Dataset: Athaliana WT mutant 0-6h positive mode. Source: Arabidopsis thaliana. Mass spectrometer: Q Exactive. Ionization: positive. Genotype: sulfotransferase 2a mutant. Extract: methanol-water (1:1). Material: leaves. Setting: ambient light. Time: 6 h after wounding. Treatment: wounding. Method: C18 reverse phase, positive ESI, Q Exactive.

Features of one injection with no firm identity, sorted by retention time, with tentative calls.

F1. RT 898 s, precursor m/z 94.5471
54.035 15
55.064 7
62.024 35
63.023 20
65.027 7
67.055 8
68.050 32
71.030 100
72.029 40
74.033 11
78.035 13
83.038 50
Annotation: Not annotated.

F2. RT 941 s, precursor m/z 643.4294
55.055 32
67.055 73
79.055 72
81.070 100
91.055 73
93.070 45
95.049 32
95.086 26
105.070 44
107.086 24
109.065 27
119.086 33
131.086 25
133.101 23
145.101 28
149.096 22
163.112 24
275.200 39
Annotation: Candidate ion formulas, none certain: C37H59N2O7+ (100% of fragment height). Fragments with one fitting formula: 145.101 C11H13+, 133.101 C10H13+, 131.086 C10H11+, 119.086 C9H11+, 109.065 C7H9O+, 107.086 C8H11+, 105.070 C8H9+, 95.086 C7H11+, 95.049 C6H7O+, 93.070 C7H9+, 91.055 C7H7+, 81.070 C6H9+, 79.055 C6H7+, 67.055 C5H7+, 55.055 C4H7+.

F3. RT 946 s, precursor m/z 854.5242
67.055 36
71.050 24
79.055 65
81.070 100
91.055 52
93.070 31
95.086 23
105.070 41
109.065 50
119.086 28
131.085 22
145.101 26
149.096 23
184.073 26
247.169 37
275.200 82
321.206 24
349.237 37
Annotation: Best ion formula, uncertain: C45H76NO14+.
Assigned peaks: 67.055 C5H7+; 71.050 C4H7O+; 79.055 C6H7+; 81.070 C6H9+; 91.055 C7H7+; 93.070 C7H9+; 95.086 C7H11+; 105.070 C8H9+; 109.065 C7H9O+; 119.086 C9H11+; 131.085 C10H11+; 145.101 C11H13+; 149.096 C10H13O+; 184.073 C9H12O4+•; 247.169 C16H23O2+; 275.200 C18H27O2+; 321.206 C19H29O4+; 349.237 C21H33O4+
